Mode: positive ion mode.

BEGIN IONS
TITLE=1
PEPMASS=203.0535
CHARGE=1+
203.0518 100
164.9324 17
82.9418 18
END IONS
Reads as inorganic or metal-containing ion. This scan alone may not settle the call. Confidence 0.77. Elutes at 1.2 min.

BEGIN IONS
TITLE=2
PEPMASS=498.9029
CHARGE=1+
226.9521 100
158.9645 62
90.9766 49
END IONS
Likely salt cluster ion: C7H3O10F6Na6+. Confidence 0.96. Elutes at 1.1 min.

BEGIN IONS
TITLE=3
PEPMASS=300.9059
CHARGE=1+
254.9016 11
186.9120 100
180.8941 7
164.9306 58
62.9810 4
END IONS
Reads as inorganic or metal-containing ion. Confidence 0.80. Elutes at 1.1 min.

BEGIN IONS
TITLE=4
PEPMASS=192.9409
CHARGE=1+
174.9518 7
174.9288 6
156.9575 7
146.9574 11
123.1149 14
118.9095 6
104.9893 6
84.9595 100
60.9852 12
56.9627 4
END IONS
Reads as inorganic or metal-containing ion. Confidence 0.65. Elutes at 0.8 min.

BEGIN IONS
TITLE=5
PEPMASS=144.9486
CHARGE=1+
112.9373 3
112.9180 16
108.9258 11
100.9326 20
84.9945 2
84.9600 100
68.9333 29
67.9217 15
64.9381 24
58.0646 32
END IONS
Reads as inorganic or metal-containing ion. Confidence 0.65. Elutes at 1.1 min.

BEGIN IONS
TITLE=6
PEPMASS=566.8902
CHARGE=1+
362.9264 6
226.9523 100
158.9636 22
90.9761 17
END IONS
Reads as inorganic or metal-containing ion. Confidence 0.80. Elutes at 1.1 min.

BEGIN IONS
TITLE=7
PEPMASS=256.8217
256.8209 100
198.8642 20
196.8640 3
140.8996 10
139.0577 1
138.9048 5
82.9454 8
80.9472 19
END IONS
Reads as inorganic or metal-containing ion. Confidence 0.80. Elutes at 1.2 min.

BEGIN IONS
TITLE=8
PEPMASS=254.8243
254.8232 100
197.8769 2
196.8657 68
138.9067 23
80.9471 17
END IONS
Likely salt cluster ion: Cl4Na5+. Confidence 0.97. Elutes at 1.2 min.

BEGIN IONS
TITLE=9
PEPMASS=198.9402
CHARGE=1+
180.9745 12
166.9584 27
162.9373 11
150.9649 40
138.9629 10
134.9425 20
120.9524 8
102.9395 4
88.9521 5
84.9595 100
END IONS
Reads as inorganic or metal-containing ion. Confidence 0.80. Elutes at 0.9 min.

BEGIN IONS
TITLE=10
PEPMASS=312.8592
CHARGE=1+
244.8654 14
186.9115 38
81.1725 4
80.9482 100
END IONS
Reads as inorganic or metal-containing ion. This scan alone may not settle the call. Confidence 0.74. Elutes at 1.2 min.

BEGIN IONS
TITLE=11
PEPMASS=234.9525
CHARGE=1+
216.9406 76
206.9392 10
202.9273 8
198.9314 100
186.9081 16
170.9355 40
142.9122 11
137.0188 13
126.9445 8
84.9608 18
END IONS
Reads as inorganic or metal-containing ion. Confidence 0.80. Elutes at 0.9 min.

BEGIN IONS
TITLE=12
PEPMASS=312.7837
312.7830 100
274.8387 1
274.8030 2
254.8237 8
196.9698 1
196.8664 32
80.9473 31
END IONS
Likely salt cluster ion: Cl5Na6+. Confidence 0.91. Elutes at 1.3 min.

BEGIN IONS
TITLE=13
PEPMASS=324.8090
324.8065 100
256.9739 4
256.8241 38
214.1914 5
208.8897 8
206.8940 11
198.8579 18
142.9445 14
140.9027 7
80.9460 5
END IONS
Reads as inorganic or metal-containing ion. Confidence 0.80. Elutes at 1.3 min.

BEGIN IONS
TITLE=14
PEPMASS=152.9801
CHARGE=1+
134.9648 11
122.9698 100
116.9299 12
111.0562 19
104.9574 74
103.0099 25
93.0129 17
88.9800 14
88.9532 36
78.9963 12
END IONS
Reads as inorganic or metal-containing ion. Confidence 0.80. Elutes at 0.8 min.

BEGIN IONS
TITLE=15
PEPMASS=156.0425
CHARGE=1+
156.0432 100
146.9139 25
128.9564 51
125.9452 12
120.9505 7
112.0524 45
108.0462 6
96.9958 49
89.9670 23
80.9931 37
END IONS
Tentative composition C5H11KNO2+. This ion alone may not settle the call. Some main peaks are unassigned, so the spectrum may be mixed. Elutes at 0.8 min.

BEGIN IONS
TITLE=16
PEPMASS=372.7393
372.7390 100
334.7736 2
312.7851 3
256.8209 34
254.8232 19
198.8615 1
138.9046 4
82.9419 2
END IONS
Reads as inorganic or metal-containing ion. Confidence 0.80. Elutes at 1.3 min.

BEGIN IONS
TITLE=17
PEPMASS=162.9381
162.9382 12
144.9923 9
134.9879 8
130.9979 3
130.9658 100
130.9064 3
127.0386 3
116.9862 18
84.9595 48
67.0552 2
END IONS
Reads as inorganic or metal-containing ion. Confidence 0.80. Elutes at 1.0 min.

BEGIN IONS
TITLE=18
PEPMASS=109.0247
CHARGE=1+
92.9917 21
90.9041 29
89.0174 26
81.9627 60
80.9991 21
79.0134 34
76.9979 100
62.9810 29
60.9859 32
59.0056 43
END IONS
Losses from the precursor: HF to 89.0174, CH2O to 79.0134, CH4O to 76.9979. Elutes at 0.8 min.

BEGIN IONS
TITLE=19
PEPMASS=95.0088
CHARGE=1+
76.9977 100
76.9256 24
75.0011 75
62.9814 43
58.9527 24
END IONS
Losses from the precursor: H2O to 76.9977, CH4O to 62.9814. Elutes at 0.7 min.

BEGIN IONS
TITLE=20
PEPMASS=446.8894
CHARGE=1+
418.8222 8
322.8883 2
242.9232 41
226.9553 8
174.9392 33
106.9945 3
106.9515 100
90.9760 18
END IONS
Reads as inorganic or metal-containing ion. Confidence 0.80. Elutes at 1.1 min.

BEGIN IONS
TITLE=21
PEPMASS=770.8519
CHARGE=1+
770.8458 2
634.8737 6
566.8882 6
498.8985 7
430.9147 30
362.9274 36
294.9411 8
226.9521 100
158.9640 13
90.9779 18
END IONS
Likely salt cluster ion: C11H7O18F6Na10+. Confidence 0.90. Elutes at 1.1 min.

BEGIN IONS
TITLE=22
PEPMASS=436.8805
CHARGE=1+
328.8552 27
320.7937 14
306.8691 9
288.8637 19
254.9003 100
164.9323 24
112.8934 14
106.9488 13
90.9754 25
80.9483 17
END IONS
Reads as inorganic or metal-containing ion. Confidence 0.65. Elutes at 1.1 min.

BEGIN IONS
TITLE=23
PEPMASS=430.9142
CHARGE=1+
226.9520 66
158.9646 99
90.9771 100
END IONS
Reads as inorganic or metal-containing ion. Confidence 0.80. Elutes at 1.1 min.

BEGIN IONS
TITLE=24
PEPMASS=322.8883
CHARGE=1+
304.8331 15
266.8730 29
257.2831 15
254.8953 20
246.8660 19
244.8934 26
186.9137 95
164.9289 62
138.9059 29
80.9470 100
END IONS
Reads as inorganic or metal-containing ion. Confidence 0.80. Elutes at 1.1 min.

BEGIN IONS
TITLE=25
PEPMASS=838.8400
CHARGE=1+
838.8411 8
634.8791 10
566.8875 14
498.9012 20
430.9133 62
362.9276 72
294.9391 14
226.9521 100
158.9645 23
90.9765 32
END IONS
Likely salt cluster ion: C12H8O20F6Na11+. Confidence 0.72. Elutes at 1.1 min.

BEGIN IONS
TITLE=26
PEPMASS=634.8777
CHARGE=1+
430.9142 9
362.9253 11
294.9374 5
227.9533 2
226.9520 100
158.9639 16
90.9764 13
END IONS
Reads as inorganic or metal-containing ion. Confidence 0.80. Elutes at 1.1 min.

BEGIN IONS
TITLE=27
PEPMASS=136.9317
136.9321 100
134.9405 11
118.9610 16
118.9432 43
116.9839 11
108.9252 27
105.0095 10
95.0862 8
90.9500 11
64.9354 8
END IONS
Reads as inorganic or metal-containing ion. Confidence 0.65. Elutes at 1.0 min.

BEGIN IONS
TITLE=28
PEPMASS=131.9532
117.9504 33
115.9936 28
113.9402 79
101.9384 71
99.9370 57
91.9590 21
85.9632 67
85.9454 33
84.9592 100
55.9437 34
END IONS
Reads as inorganic or metal-containing ion. Confidence 0.80. Elutes at 0.7 min.

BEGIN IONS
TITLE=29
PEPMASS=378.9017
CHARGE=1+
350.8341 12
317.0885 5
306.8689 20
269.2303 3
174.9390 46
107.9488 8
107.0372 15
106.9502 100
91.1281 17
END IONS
Reads as inorganic or metal-containing ion. Confidence 0.65. Elutes at 1.1 min.

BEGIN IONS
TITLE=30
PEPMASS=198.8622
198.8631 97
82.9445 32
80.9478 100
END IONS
Reads as inorganic or metal-containing ion. Confidence 0.80. Elutes at 1.2 min.

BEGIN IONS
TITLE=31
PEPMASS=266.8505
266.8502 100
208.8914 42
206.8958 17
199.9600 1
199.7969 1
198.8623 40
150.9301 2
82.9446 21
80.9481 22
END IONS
Reads as inorganic or metal-containing ion. Confidence 0.80. Elutes at 1.3 min.

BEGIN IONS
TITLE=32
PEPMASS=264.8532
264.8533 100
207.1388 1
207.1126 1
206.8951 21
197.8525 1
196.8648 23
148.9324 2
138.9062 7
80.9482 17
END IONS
Reads as inorganic or metal-containing ion. Confidence 0.80. Elutes at 1.2 min.

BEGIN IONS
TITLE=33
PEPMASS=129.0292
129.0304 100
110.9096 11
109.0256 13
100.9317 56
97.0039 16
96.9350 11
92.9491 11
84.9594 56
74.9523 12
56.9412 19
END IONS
Reads as inorganic or metal-containing ion. Confidence 0.80. Elutes at 0.9 min.

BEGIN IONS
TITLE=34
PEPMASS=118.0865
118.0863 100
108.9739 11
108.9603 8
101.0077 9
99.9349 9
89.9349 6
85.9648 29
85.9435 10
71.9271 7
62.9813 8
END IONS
Tentative composition C5H12NO2+. Elutes at 0.7 min.

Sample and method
Organism: Mus musculus
Instrument: 6545 Q-TOF LC/MS
Sample: health: ARDS (acute respiratory distress syndrome); treatment: IL-4 engineered extracellular vesicles; material: bronchoalveolar lavage fluid; latitude and longitude as deposited: 40.00 N, 83.02 W; extract: chloroform-methanol-water (1:3:1)
Data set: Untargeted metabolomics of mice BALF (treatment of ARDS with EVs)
